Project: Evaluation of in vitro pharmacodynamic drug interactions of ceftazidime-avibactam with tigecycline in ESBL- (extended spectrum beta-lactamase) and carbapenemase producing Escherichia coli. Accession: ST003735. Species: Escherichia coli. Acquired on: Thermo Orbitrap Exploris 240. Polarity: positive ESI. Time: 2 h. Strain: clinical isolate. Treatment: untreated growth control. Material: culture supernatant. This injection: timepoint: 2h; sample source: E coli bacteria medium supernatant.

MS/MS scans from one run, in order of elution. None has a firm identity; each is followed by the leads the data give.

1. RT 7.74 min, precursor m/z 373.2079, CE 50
84.0807 ... 100 <C5H10N+>
129.1021 ... 50 <C6H13N2O+>
70.0650 ... 29 <C4H8N+>
86.0963 ... 20 <C5H12N+>
197.1643 ... 7 <C11H21N2O+>
217.1186 ... 5 <C9H17N2O4+>
101.1075 ... 5 <C5H13N2+>
127.0866 ... 4
152.1435 ... 3
72.0808 ... 2
183.1488 ... 2
242.1876 ... 2
-> Ion formula probably C16H29N4O6+. The spectrum may be mixed.

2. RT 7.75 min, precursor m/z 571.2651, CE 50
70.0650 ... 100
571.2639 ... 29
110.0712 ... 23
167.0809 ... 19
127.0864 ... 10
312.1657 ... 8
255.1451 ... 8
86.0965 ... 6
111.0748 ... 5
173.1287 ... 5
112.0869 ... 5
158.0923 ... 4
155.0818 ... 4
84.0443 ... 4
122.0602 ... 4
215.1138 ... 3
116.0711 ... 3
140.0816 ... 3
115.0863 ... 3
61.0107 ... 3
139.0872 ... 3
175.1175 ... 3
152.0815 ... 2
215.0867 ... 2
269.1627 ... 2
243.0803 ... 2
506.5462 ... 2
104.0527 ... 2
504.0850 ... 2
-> Small ions: 167.0809 C8H11N2O2+, 127.0864 C6H11N2O+, 110.0712 C5H8N3+, 86.0965 C5H12N+, 70.0650 C4H8N+. Possible markers: 110.0712 (histidine immonium), 70.0650 (proline immonium). Tentative formulas, best first: C29H37F2N6O2S+ (93% of fragment height).

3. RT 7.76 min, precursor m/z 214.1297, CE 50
70.0650 ... 100 <C4H8N+>
156.0850 ... 25
128.0902 ... 8
155.0816 ... 7 <C7H11N2O2+>
99.0634 ... 5
98.0599 ... 5 <C5H8NO+>
85.0395 ... 5 <C3H5N2O+>
72.0807 ... 4 <C4H10N+>
127.0864 ... 4 <C6H11N2O+>
116.0706 ... 3
86.0429 ... 3
198.1074 ... 2
-> Ion C8H16N5O2+, likely [M+H]+ of C8H15N5O2; structure open.
Possible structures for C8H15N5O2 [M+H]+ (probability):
17% 2-[3-[(2S)-3,6-dioxopiperazin-2-yl]propyl]guanidine, NC(N)=NCCCC1NC(=O)CNC1=O
83% none of these

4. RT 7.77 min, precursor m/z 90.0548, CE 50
44.0494 ... 100 <C2H6N+>
90.0550 ... 6 <C3H8NO2+ (precursor)>
72.0809 ... 6
62.9972 ... 4
-> Ion C3H8NO2+, likely [M+H]+ of C3H7NO2; structure open.
Possible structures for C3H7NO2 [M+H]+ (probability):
34% Alanine, CC(N)C(=O)O
3% Sarcosine, CNCC(=O)O
63% none of these

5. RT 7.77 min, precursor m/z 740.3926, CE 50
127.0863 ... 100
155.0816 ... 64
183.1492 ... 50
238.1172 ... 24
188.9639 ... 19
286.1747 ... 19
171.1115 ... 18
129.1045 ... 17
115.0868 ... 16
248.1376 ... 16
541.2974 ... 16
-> Small ions: 155.0816 C7H11N2O2+, 127.0863 C6H11N2O+, 115.0868 C5H11N2O+.

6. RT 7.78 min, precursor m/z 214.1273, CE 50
155.0814 ... 100 <C7H11N2O2+>
127.0865 ... 43 <C6H11N2O+>
214.1298 ... 29 <C8H16N5O2+ (precursor)>
98.0599 ... 25 <C5H8NO+>
85.0396 ... 22 <C3H5N2O+>
70.0651 ... 8 <C4H8N+>
197.1032 ... 8 <C8H13N4O2+>
60.0555 ... 7
113.0344 ... 6 <C4H5N2O2+>
71.0490 ... 3
154.0970 ... 3
172.1080 ... 2
-> Ion C8H16N5O2+, likely [M+H]+ of C8H15N5O2; structure open. Likely class: Carboxylic acids and derivatives.

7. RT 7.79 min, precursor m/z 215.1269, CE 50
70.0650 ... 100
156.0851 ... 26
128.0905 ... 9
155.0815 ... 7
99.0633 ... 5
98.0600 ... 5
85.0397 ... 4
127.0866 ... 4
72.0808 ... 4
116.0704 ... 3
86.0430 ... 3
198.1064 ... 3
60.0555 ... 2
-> Small ions: 155.0815 C7H11N2O2+, 70.0650 C4H8N+. Possible markers: 70.0650 (proline immonium). The spectrum may be mixed.

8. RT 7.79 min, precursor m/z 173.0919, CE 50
128.1068 ... 100
86.0964 ... 79 <C5H12N+>
60.0443 ... 55 <C2H6NO+>
56.0494 ... 53 <C3H6N+>
110.0963 ... 49
84.0442 ... 45 <C4H6NO+>
72.0807 ... 40 <C4H10N+>
69.0698 ... 38 <C5H9+>
44.0494 ... 34 <C2H6N+>
87.0552 ... 34 <C3H7N2O+>
58.0651 ... 29 <C3H8N+>
101.0706 ... 28 <C4H9N2O+>
95.0602 ... 27 <C5H7N2+>
81.0446 ... 21 <C4H5N2+>
84.0809 ... 19 <C5H10N+>
137.0705 ... 18 <C7H9N2O+>
74.0599 ... 18 <C3H8NO+>
173.0919 ... 18 <C7H13N2O3+ (precursor)>
70.0649 ... 18 <C4H8N+>
112.1120 ... 17
130.0501 ... 16 <C5H8NO3+>
55.0543 ... 16 <C4H7+>
108.0806 ... 16
109.0759 ... 15 <C6H9N2+>
42.0338 ... 12 <C2H4N+>
73.0396 ... 11 <C2H5N2O+>
82.0650 ... 11 <C5H8N+>
100.1123 ... 9
71.0730 ... 9
93.0701 ... 9
112.0759 ... 9 <C6H10NO+>
155.0810 ... 7 <C7H11N2O2+>
70.0288 ... 6 <C3H4NO+>
71.0856 ... 6 <C5H11+>
95.0732 ... 6
41.0386 ... 5 <C3H5+>
-> Ion formula C7H13N2O3+; adduct and structure open. The spectrum may be mixed.

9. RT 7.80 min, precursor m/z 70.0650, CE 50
70.0650 ... 100 <C4H8N+ (precursor)>
43.0541 ... 1 <C3H7+>
68.0494 ... 1
41.0385 ... 1 <C3H5+>
-> Ion formula C4H8N+; adduct and structure open. May be an in-source fragment.

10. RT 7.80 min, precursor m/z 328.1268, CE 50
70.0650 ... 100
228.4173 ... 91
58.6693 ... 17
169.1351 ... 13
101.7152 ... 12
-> Ion formula C12H23KN3O5+; adduct and structure open. Another ion of the same compound would help confirm this. Some main peaks are unassigned, so the spectrum may be mixed.

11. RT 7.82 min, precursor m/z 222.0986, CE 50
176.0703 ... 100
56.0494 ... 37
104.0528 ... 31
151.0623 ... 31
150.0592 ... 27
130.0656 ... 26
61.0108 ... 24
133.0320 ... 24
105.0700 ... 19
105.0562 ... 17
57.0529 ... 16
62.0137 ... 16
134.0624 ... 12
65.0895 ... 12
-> Ion formula C8H17N2O3S+; adduct and structure open. What was isolated is the M+1 isotope of that ion.

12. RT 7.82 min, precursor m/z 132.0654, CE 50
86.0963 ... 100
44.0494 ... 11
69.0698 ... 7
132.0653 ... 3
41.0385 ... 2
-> Ion formula C5H10NO3+; adduct and structure open. Some main peaks are unassigned, so the spectrum may be mixed. The spectrum may be mixed.

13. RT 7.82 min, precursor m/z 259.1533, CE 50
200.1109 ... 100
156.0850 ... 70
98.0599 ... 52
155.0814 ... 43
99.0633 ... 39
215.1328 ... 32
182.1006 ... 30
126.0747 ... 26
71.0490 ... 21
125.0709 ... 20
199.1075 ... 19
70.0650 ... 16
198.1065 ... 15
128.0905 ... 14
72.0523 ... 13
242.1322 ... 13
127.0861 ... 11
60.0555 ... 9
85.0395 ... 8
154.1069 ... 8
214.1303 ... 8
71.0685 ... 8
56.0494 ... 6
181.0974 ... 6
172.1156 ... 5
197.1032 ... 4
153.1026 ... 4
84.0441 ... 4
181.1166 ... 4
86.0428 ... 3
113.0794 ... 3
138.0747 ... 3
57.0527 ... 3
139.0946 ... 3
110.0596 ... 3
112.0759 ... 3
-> Small ions: 127.0861 C6H11N2O+, 125.0709 C6H9N2O+, 98.0599 C5H8NO+, 85.0395 C3H5N2O+, 71.0490 C4H7O+, 70.0650 C4H8N+, 56.0494 C3H6N+. Possible markers: 70.0650 (proline immonium). The spectrum may be mixed.

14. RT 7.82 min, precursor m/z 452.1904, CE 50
452.1910 ... 100 <C18H31KN5O6+ (precursor)>
70.0651 ... 97 <C4H8N+>
62.9018 ... 27
69.9797 ... 20
-> Tentatively CC(N)C(=O)NC(C(=O)NCC(=O)N1CCCC1C(=O)NC(C)C(=O)O)C(C)C or a related isomer (C18H31N5O6, [M+K]+). Likely class: Polypeptides. Another ion of the same compound would help confirm this.

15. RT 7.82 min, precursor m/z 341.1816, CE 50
70.0650 ... 100 <C4H8N+>
187.1078 ... 21 <C8H15N2O3+>
127.0865 ... 13 <C6H11N2O+>
155.0813 ... 11 <C7H11N2O2+>
244.1293 ... 8 <C10H18N3O4+>
-> [M+H]+ of C15H24N4O5; probably CC(NC(=O)C1CCCN1C(=O)CNC(=O)C1CCCN1)C(=O)O or a near isomer. Likely class: Polypeptides.
Possible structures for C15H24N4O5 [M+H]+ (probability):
76% CC(NC(=O)C1CCCN1C(=O)CNC(=O)C1CCCN1)C(=O)O
24% none of these

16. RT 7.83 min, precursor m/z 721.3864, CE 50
127.0866 ... 100 <C6H11N2O+>
187.1081 ... 66 <C8H15N2O3+>
454.2311 ... 54
155.0813 ... 46 <C7H11N2O2+>
357.1779 ... 40 <C16H21N8O2+>
86.0601 ... 33 <C4H8NO+>
183.1499 ... 22 <C10H19N2O+>
511.2544 ... 18
268.1297 ... 14
244.1277 ... 11 <C8H16N6O3+•>
117.9892 ... 10
-> Ion C33H53N8O10+, likely [M+H]+ of C33H52N8O10; structure open. Likely class: Polypeptides.
Possible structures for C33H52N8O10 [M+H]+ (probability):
12% CC(C)CC(NC(=O)C1CCCN1)C(=O)NCC(=O)N1CCCC1C(=O)N1CC(O)CC1C(=O)NCC(=O)N1CCCC1C(=O)NC(C)C(=O)O (in silico)
3% CCC(C)C(NC(=O)C1CCCN1)C(=O)NCC(=O)N1CCCC1C(=O)N1CC(O)CC1C(=O)NCC(=O)N1CCCC1C(=O)NC(C)C(=O)O (in silico)
85% none of these
